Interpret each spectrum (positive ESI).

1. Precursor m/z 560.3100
54.007 3
60.082 3
77.094 3
86.096 24 C5H12N+
104.107 100 C5H14NO+
140.103 3
162.956 4 C2H5KO4P+
193.821 3
205.949 3
309.022 3
501.239 13 C23H43KO7P+ (C3H9N lost)
Likely the lipid LPC 18:1 (C26H52NO7P, [M+K]+). (p = 0.88). RT 6.3 min.

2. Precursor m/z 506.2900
55.044 3
88.039 100 C3H6NO2+
100.123 4
104.107 21 C5H14NO+
125.000 3
144.067 4
155.010 30 C3H8O5P+
265.253 8 C18H33O+
371.424 4
Tentatively the lipid LPS O-18:3 (C24H44NO8P, [M+H]+). (p = 0.53). RT 6.3 min.

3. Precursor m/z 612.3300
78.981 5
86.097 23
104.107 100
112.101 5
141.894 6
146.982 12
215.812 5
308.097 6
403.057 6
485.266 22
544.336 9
Small ions: 104.107 C5H14NO+, 86.097 C5H12N+. RT 6.3 min.

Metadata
Source: Mus musculus
Instrument: Q Exactive
Study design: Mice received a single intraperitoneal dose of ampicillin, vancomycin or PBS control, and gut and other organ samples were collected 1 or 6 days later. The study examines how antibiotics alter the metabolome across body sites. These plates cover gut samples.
Material: colon
Method: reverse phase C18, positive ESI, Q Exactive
Extract: methanol-water (1:1)
Dataset: ABX 3D Mouse Plates 1-16
Repository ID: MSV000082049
